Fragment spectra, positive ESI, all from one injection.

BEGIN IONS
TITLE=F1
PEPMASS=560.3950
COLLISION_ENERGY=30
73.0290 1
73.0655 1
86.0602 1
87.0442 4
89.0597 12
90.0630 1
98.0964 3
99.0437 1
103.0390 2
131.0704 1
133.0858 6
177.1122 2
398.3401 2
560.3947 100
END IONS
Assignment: Likely formula C33H53NO6 ([M+H]+, ion C33H54NO6+). tR 549 s.
Peak formulas, by exact mass: m/z 73.0290 C3H5O2+; m/z 73.0655 C4H9O+; m/z 86.0602 C4H8NO+; m/z 87.0442 C4H7O2+; m/z 98.0964 C6H12N+; m/z 99.0437 C5H7O2+; m/z 103.0390 C4H7O3+; m/z 131.0704 C6H11O3+; m/z 398.3401 C27H44NO+; m/z 560.3947 precursor

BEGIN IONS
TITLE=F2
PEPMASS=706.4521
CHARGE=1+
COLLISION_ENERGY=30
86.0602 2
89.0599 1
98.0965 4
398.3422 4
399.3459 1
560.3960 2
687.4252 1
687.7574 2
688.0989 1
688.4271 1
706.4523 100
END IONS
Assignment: [M+H]+ of C39H63NO10; probably beta-Chaconine, CC1CCC2C(C)C3C(CC4C5CC=C6CC(OC7OC(CO)C(O)C(O)C7OC7OC(C)C(O)C(O)C7O)CCC6(C)C5CCC43C)N2C1 or a near isomer. tR 550 s.
Ranked candidates for C39H63NO10 [M+H]+: beta-Chaconine, CC1CCC2C(C)C3C(CC4C5CC=C6CC(OC7OC(CO)C(O)C(O)C7OC7OC(C)C(O)C(O)C7O)CCC6(C)C5CCC43C)N2C1, p=0.17; CC1CCC(C(C)C2(C)CCC3C2=CCC2C3CC=C3CC(OC4OC(CO)C(O)C(O)C4OC4OC(C)C(O)C(O)C4O)CCC32C)NC1, p=0.08; beta2-Chaconine, CC1CCC2C(C)C3C(CC4C5CC=C6CC(OC7OC(CO)C(OC8OC(C)C(O)C(O)C8O)C(O)C7O)CCC6(C)C5CCC43C)N2C1, p=0.06; CC1CCC2C(C)C3C(CC4C5CC=C6CC(OC7OC(COC8OC(C)C(O)C(O)C8O)C(O)C(O)C7O)CCC6(C)C5CCC43C)N2C1 (in silico), p=0.04; other, p=0.65
Peak formulas, by exact mass: m/z 86.0602 C4H8NO+; m/z 98.0965 C6H12N+; m/z 398.3422 C27H44NO+; m/z 560.3960 C33H54NO6+; m/z 706.4523 precursor

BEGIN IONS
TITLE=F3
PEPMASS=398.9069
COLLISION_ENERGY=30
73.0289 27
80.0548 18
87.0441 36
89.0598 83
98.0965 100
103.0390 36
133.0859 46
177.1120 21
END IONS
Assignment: Fragments with one fitting formula: 103.0390 C4H7O3+, 98.0965 C6H12N+, 89.0598 C4H9O2+, 87.0441 C4H7O2+, 73.0289 C3H5O2+. No confident formula. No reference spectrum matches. The spectrum may be mixed. tR 552 s.

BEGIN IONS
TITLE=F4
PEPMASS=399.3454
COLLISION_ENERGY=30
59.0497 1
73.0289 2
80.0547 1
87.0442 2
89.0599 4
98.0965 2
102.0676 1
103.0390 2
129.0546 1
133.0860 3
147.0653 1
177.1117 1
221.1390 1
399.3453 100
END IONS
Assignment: Fragments with one fitting formula: 147.0653 C6H11O4+, 129.0546 C6H9O3+, 103.0390 C4H7O3+, 98.0965 C6H12N+, 89.0599 C4H9O2+, 87.0442 C4H7O2+, 73.0289 C3H5O2+, 59.0497 C3H7O+. No confident formula. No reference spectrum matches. tR 552 s.

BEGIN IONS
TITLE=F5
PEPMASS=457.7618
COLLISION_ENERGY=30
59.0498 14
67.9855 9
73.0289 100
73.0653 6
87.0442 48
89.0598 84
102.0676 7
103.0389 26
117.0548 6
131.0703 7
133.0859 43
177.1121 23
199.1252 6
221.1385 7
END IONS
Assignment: Fragments with one fitting formula: 131.0703 C6H11O3+, 117.0548 C5H9O3+, 103.0389 C4H7O3+, 89.0598 C4H9O2+, 87.0442 C4H7O2+, 73.0653 C4H9O+, 73.0289 C3H5O2+, 59.0498 C3H7O+. No confident formula. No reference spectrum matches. tR 554 s.

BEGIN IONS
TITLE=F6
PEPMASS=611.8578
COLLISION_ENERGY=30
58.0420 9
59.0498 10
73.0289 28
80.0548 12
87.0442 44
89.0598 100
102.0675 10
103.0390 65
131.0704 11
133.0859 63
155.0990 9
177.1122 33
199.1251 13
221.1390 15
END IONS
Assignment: Fragments with one fitting formula: 131.0704 C6H11O3+, 103.0390 C4H7O3+, 89.0598 C4H9O2+, 87.0442 C4H7O2+, 73.0289 C3H5O2+, 59.0498 C3H7O+. No confident formula. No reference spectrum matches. The spectrum may be mixed. tR 557 s.

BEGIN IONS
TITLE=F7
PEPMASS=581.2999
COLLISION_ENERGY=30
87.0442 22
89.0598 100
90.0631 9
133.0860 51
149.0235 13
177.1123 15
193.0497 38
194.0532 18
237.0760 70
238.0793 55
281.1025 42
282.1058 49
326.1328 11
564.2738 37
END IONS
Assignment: Likely formula C26H42O13 ([M+NH4]+, ion C26H46NO13+). The selected precursor is its M+1 isotope peak. The spectrum may be mixed. tR 557 s.

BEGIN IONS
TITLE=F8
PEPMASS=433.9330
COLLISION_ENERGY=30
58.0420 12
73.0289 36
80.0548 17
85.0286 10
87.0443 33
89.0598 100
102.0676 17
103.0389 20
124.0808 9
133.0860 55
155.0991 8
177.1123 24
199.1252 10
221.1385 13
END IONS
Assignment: Fragments with one fitting formula: 103.0389 C4H7O3+, 89.0598 C4H9O2+, 87.0443 C4H7O2+, 85.0286 C4H5O2+, 73.0289 C3H5O2+. No confident formula. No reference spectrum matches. The spectrum may be mixed. tR 559 s.

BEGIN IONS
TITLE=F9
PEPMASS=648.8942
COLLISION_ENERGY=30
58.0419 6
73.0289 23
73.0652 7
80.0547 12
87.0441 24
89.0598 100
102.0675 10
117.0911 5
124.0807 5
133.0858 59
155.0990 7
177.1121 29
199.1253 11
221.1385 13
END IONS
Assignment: Fragments with one fitting formula: 89.0598 C4H9O2+, 87.0441 C4H7O2+, 73.0652 C4H9O+, 73.0289 C3H5O2+. No confident formula. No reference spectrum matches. The spectrum may be mixed. tR 560 s.

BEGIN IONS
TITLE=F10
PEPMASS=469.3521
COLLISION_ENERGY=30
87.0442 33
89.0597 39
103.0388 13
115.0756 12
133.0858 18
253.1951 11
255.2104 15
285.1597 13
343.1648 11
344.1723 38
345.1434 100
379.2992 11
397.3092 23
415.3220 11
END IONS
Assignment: Neutral losses: 3 H2O to 415.3220. Fragments with one fitting formula: 115.0756 C6H11O2+, 103.0388 C4H7O3+, 89.0597 C4H9O2+, 87.0442 C4H7O2+. No confident formula. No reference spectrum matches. tR 562 s.

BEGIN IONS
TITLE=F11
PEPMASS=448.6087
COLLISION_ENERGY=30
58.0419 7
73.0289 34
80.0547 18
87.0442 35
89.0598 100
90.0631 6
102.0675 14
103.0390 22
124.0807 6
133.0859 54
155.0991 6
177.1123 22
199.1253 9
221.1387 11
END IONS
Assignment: Fragments with one fitting formula: 103.0390 C4H7O3+, 89.0598 C4H9O2+, 87.0442 C4H7O2+, 73.0289 C3H5O2+. No confident formula. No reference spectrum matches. The spectrum may be mixed. tR 564 s.

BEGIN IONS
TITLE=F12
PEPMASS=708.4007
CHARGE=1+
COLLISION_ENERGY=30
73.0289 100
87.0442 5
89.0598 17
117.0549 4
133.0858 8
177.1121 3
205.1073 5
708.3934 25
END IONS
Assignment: Tentative composition C30H62NO17+. Class: Carboxylic acids and derivatives. tR 565 s.
Ranked candidates for C30H58O17 [M+NH4]+: O=C(O)CCOCCOCCOCCOCCOCCOCCOCCOCCOCCOCCOCCOCCOCCC(=O)O, p=0.28; O=COCCOCCOCCOCCOCCOCCOCCOCCOCCOCCOCCOCCOCCOCCOC=O (in silico), p=0.06; COC(=O)COCCOCCOCCOCCOCCOCCOCCOCCOCCOCCOCCOCCOCC(=O)OC, p=0.03; other, p=0.63
Peak formulas, by exact mass: m/z 73.0289 C3H5O2+; m/z 87.0442 C4H7O2+; m/z 89.0598 C4H9O2+; m/z 117.0549 C5H9O3+; m/z 205.1073 C9H17O5+; m/z 708.3934 precursor

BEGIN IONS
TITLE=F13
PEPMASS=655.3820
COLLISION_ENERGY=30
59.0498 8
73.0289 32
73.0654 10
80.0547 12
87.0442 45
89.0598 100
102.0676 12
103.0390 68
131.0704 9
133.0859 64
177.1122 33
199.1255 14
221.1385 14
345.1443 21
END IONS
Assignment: Fragments with one fitting formula: 131.0704 C6H11O3+, 103.0390 C4H7O3+, 89.0598 C4H9O2+, 87.0442 C4H7O2+, 73.0654 C4H9O+, 73.0289 C3H5O2+, 59.0498 C3H7O+. No confident formula. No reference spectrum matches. tR 568 s.

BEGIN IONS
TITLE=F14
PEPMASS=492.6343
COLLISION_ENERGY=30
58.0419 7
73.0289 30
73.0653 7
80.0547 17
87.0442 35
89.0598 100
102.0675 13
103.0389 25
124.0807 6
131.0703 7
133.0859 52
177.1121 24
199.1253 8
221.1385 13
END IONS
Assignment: Fragments with one fitting formula: 131.0703 C6H11O3+, 103.0389 C4H7O3+, 89.0598 C4H9O2+, 87.0442 C4H7O2+, 73.0653 C4H9O+, 73.0289 C3H5O2+. No confident formula. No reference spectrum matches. The spectrum may be mixed. tR 578 s.

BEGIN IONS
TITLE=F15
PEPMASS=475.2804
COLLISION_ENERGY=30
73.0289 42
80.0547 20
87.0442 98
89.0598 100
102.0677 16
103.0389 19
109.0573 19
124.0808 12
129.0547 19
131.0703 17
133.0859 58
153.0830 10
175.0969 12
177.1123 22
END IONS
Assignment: Fragments with one fitting formula: 131.0703 C6H11O3+, 129.0547 C6H9O3+, 103.0389 C4H7O3+, 89.0598 C4H9O2+, 87.0442 C4H7O2+, 73.0289 C3H5O2+. Tentative formulas, best first: C24H44O7P+ (84% of fragment height). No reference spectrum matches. The spectrum may be mixed. tR 579 s.

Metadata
Mass spectrometer: Thermo Scientific Q Exactive Plus
Repository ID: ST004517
